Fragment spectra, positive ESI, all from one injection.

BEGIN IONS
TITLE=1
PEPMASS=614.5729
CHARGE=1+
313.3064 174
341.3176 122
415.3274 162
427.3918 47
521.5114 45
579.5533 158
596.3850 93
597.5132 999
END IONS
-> Ion formula probably C37H76NO5+. A better scan would help confirm this. RT = 24.1 min

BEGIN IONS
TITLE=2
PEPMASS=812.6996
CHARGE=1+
184.0738 247 C9H12O4+•
266.2844 109 C18H36N+
284.2957 255 C18H38NO+
302.3064 91 C18H40NO2+
629.6015 46
632.6360 999 C42H82NO2+ (C6H12O6 lost)
794.6904 65 C48H92NO7+ (H2O lost)
END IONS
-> A weak lead: HexCer 42:1;O2, C48H93NO8, [M+H]+. (p = 0.61). RT = 23.6 min

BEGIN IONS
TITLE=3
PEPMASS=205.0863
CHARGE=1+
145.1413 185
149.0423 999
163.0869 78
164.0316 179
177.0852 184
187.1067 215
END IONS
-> Ion formula probably C12H13O3+. A better scan would help confirm this. Some main peaks are unassigned, so the spectrum may be mixed. RT = 23.6 min

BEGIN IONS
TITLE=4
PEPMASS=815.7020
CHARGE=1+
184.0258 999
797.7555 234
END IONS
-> Probably SM 42:1;O2, C47H95N2O6P, as [M+H]+. (p = 0.79). RT = 24.2 min

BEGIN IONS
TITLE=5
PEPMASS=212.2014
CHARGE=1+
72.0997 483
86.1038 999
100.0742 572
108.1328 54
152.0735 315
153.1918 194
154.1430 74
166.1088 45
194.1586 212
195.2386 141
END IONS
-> Ion formula probably C13H26NO+. RT = 22.9 min

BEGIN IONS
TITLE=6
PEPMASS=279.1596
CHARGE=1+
149.0239 999 C8H5O3+ (C8H18O lost)
279.1572 45 precursor
END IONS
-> Likely formula C16H22O4 ([M+H]+, ion C16H23O4+). Likely class: Benzene and substituted derivatives. (p = 0.81). RT = 23.3 min.
Ranked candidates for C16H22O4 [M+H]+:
- Dibutyl phthalate, CCCCOC(=O)c1ccccc1C(=O)OCCCC (0.30)
- Diisobutyl phthalate, CC(C)COC(=O)c1ccccc1C(=O)OCC(C)C (0.06)
- Octyl hydrogen phthalate, CCCCCCCCOC(=O)c1ccccc1C(=O)O (0.06)
- none of these (0.58)

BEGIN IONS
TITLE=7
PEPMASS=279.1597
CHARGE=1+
149.0239 999 C8H5O3+ (C8H18O lost)
279.1579 63 precursor
END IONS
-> Likely formula C16H22O4 ([M+H]+, ion C16H23O4+). (p = 0.79). RT = 22.9 min.
Ranked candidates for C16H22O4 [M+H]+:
- Dibutyl phthalate, CCCCOC(=O)c1ccccc1C(=O)OCCCC (0.30)
- Octyl hydrogen phthalate, CCCCCCCCOC(=O)c1ccccc1C(=O)O (0.07)
- Diisobutyl phthalate, CC(C)COC(=O)c1ccccc1C(=O)OCC(C)C (0.06)
- none of these (0.57)

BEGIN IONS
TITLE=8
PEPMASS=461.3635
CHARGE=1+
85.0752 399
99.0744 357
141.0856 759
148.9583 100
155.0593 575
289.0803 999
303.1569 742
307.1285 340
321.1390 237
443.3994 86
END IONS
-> Ion formula C29H49O4+; adduct and structure open. A better scan would help confirm this. Some main peaks are unassigned, so the spectrum may be mixed. RT = 22.8 min

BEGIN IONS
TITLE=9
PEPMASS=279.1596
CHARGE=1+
149.0239 999 C8H5O3+ (C8H18O lost)
279.1581 61 precursor
END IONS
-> Likely formula C16H22O4 ([M+H]+, ion C16H23O4+). Likely class: Benzene and substituted derivatives. (p = 0.85). RT = 23.9 min.
Ranked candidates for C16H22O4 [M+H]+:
- Dibutyl phthalate, CCCCOC(=O)c1ccccc1C(=O)OCCCC (0.35)
- Diisobutyl phthalate, CC(C)COC(=O)c1ccccc1C(=O)OCC(C)C (0.07)
- Octyl hydrogen phthalate, CCCCCCCCOC(=O)c1ccccc1C(=O)O (0.06)
- none of these (0.52)

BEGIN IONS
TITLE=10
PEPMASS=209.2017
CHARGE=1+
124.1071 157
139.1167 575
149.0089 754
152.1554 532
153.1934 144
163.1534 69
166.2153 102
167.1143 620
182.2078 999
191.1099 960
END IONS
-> Ion formula C13H25N2+; adduct and structure open. A better scan would help confirm this. RT = 23.7 min

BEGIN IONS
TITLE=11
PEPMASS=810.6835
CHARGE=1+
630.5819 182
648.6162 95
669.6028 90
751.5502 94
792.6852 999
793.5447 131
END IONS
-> Ion formula probably C48H92NO8+. A better scan would help confirm this. Some main peaks are unassigned, so the spectrum may be mixed. RT = 23.5 min

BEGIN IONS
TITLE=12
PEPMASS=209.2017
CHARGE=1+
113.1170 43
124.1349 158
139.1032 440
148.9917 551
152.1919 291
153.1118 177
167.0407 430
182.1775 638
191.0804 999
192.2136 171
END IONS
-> Ion formula C13H25N2+; adduct and structure open. A better scan would help confirm this. RT = 23.0 min

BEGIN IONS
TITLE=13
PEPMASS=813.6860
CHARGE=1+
184.0628 999 C11H8N2O+•
795.7556 236
END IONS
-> Probably SM 42:2;O2, C47H93N2O6P, as [M+H]+. A better scan would help confirm this. (p = 0.83). RT = 23.3 min

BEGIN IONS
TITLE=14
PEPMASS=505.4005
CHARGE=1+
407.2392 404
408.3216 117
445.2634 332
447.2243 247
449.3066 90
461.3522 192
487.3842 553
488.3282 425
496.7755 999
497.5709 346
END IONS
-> Ion formula probably C30H53N2O4+. A better scan would help confirm this. RT = 23.4 min

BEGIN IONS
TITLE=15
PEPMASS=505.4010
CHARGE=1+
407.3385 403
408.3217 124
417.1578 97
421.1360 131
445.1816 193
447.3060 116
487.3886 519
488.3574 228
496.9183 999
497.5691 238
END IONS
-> Ion formula probably C30H53N2O4+. A better scan would help confirm this. RT = 22.7 min

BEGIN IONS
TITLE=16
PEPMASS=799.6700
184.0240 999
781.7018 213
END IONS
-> Ion formula probably C46H92N2O6P+. A better scan would help confirm this. RT = 22.7 min

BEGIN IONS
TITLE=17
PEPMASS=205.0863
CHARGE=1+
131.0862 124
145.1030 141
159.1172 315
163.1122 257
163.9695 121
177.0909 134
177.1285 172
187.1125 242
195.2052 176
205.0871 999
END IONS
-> Ion formula probably C12H13O3+. A better scan would help confirm this. RT = 22.8 min

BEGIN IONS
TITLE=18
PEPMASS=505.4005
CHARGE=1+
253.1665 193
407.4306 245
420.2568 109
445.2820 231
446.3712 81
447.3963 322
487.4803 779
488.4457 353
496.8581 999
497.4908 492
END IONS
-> Ion formula probably C30H53N2O4+. A better scan would help confirm this. RT = 24.2 min

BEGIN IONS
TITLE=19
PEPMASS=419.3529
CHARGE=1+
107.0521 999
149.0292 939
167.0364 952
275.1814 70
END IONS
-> Ion formula probably C27H47O3+. A better scan would help confirm this. Some main peaks are unassigned, so the spectrum may be mixed. RT = 23.3 min

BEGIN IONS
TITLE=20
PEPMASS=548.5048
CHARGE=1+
107.0492 999 C7H7O+
149.0602 724 C9H9O2+
163.1124 115 C11H15O+
167.0709 77 C9H11O3+
205.1232 43 C13H17O2+
END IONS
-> [M+NH4]+ of C35H62O3; probably Irganox 1076, CCCCCCCCCCCCCCCCCCOC(=O)CCc1cc(C(C)(C)C)c(O)c(C(C)(C)C)c1 or a near isomer. Likely class: Fatty Acyls. (p = 0.82). RT = 23.2 min.
Ranked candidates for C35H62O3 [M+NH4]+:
- Irganox 1076, CCCCCCCCCCCCCCCCCCOC(=O)CCc1cc(C(C)(C)C)c(O)c(C(C)(C)C)c1 (0.82)
- none of these (0.18)

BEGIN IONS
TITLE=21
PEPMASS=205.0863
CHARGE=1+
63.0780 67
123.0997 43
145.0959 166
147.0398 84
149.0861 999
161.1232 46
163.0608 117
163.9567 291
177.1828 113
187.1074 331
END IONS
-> Ion formula probably C12H13O3+. A better scan would help confirm this. Some main peaks are unassigned, so the spectrum may be mixed. RT = 24.0 min

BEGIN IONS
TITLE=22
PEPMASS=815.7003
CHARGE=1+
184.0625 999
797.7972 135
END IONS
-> Ion formula C47H96N2O6P+; adduct and structure open. A better scan would help confirm this. RT = 23.4 min

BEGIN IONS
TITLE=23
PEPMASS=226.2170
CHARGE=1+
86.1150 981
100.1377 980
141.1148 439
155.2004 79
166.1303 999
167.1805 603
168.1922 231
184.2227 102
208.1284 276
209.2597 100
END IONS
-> Ion formula C14H28NO+; adduct and structure open. A better scan would help confirm this. RT = 24.0 min

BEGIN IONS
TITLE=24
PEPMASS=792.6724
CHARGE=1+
250.2540 113 C17H32N+
262.2539 999 C18H32N+
264.2694 80 C18H34N+
280.2646 110 C18H34NO+
614.6259 44 C42H80NO+ (C6H10O6 lost)
END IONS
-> A weak lead: HexCer 42:2;O2, C48H91NO8, [M+H-H2O]+. (p = 0.61). RT = 23.5 min

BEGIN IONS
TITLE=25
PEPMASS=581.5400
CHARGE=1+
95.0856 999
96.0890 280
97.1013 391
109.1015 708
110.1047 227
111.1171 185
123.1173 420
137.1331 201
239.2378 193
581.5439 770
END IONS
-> Small ions: 137.1331 C10H17+, 123.1173 C9H15+, 111.1171 C8H15+, 109.1015 C8H13+, 97.1013 C7H13+, 95.0856 C7H11+. Formula: undetermined. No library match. RT = 24.1 min

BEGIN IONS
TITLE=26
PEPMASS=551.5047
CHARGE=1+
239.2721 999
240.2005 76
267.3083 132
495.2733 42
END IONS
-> Ion formula C35H67O4+; adduct and structure open. A better scan would help confirm this. RT = 23.0 min

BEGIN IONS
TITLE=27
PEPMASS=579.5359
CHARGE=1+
95.0857 343 C7H11+
97.1013 148 C7H13+
109.1015 267 C8H13+
111.1171 77 C8H15+
123.1173 166 C9H15+
137.1331 90 C10H17+
151.1488 36 C11H19+
239.2379 132 C16H31O+
267.2694 84 C18H35O+
579.5375 999 precursor
END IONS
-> Ion formula probably C37H71O4+. RT = 24.0 min

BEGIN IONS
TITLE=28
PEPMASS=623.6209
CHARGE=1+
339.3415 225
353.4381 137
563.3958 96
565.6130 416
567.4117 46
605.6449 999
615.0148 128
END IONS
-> Likely inorganic or metal-containing ion. A better scan would help confirm this. (p = 0.78). RT = 22.8 min

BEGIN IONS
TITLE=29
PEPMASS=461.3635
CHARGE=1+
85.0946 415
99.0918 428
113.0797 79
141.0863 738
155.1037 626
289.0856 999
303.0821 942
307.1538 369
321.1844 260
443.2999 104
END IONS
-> Ion formula probably C29H49O4+. A better scan would help confirm this. Some main peaks are unassigned, so the spectrum may be mixed. RT = 23.7 min

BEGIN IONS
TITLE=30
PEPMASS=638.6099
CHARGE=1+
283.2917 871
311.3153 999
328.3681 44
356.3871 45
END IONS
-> Ion formula C40H80NO4+; adduct and structure open. A better scan would help confirm this. RT = 23.7 min

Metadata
MS platform: LTQ Velos ETD
Run type: pooled QC
Method: lipidomics LC-MS/MS positive mode
Title: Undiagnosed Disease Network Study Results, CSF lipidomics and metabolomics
